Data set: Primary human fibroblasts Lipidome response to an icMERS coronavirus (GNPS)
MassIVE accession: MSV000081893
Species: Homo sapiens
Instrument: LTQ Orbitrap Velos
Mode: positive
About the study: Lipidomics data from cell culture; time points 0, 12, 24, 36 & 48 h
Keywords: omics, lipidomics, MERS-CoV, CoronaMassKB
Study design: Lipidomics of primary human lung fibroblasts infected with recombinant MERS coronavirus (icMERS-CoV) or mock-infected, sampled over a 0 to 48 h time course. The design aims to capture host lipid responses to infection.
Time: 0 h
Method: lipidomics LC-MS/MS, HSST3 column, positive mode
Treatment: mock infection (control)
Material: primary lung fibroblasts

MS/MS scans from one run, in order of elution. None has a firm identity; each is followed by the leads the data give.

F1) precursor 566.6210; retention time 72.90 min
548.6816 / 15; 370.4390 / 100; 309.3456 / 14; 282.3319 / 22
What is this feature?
Ion formula C38H80NO+; adduct and structure open. This scan alone may not settle the call.

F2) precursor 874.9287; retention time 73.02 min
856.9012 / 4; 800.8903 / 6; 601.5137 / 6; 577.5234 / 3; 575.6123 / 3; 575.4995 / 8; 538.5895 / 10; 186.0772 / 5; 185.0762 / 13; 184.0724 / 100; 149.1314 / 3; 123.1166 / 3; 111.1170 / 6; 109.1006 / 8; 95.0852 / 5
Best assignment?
By mass alone: 111.1170 C8H15+, 109.1006 C8H13+. No confident formula. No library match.

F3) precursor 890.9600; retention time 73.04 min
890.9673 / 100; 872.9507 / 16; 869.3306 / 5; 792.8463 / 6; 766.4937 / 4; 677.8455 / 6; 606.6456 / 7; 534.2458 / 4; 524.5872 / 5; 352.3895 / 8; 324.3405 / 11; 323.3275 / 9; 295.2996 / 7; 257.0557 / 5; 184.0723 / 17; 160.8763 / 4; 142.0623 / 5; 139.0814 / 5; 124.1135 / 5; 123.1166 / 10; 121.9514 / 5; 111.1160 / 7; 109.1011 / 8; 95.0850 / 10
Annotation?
Mass differences fit H2O to 872.9507. By mass alone: 123.1166 C9H15+, 111.1160 C8H15+, 109.1011 C8H13+, 95.0850 C7H11+. No confident formula. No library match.

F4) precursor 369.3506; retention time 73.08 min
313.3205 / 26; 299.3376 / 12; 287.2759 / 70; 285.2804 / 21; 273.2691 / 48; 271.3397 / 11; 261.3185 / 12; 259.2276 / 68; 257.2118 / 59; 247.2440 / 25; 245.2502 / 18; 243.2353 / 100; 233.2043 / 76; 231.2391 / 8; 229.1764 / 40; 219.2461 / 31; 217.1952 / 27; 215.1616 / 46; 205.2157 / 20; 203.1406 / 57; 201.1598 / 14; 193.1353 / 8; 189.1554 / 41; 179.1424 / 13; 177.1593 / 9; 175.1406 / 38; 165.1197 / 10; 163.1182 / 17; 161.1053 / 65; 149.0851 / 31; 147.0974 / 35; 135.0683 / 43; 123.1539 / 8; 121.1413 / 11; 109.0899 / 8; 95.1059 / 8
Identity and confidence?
Ion formula C27H45+; adduct and structure open. This scan alone may not settle the call. Some main peaks are unassigned, so the spectrum may be mixed.

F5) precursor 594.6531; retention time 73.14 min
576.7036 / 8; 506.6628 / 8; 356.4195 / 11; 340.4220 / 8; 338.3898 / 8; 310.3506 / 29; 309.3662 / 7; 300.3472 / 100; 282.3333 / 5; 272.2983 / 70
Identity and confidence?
Tentative composition C40H84NO+. This scan alone may not settle the call. Some main peaks are unassigned, so the spectrum may be mixed.

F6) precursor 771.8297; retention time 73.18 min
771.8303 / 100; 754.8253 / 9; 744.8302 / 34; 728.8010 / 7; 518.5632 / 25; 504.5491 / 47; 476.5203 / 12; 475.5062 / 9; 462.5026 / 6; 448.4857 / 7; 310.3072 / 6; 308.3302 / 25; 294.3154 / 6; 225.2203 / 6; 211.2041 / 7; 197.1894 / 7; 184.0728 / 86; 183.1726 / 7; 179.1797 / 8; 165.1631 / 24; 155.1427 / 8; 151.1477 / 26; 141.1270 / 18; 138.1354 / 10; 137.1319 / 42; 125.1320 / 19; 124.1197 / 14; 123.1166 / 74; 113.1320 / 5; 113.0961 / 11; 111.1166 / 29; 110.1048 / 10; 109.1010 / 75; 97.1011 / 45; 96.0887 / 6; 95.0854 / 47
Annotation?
By mass alone: 165.1631 C12H21+, 151.1477 C11H19+, 137.1319 C10H17+, 125.1320 C9H17+, 123.1166 C9H15+, 113.1320 C8H17+, 111.1166 C8H15+, 109.1010 C8H13+, 97.1011 C7H13+, 95.0854 C7H11+. No confident formula. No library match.

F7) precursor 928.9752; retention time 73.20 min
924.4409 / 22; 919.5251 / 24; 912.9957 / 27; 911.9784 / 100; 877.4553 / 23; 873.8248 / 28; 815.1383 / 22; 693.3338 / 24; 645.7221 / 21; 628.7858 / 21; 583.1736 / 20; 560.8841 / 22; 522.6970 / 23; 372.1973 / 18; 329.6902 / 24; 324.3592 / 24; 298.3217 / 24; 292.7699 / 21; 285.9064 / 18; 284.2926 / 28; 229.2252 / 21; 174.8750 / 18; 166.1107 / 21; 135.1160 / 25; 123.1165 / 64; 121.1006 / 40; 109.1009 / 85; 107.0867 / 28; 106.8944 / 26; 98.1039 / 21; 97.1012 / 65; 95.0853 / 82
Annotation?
By mass alone: 135.1160 C10H15+, 123.1165 C9H15+, 121.1006 C9H13+, 109.1009 C8H13+, 97.1012 C7H13+, 95.0853 C7H11+. No confident formula. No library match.

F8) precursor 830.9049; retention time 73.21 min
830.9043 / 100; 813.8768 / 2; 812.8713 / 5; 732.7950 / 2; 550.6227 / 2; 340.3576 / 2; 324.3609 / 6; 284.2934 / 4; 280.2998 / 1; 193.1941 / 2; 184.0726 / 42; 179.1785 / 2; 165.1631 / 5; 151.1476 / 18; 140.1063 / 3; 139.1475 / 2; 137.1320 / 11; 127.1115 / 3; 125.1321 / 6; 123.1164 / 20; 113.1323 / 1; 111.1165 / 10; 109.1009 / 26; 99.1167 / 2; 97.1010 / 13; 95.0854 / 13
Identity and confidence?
By mass alone: 165.1631 C12H21+, 151.1476 C11H19+, 137.1320 C10H17+, 125.1321 C9H17+, 123.1164 C9H15+, 111.1165 C8H15+, 109.1009 C8H13+, 99.1167 C7H15+, 97.1010 C7H13+, 95.0854 C7H11+. No confident formula. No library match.
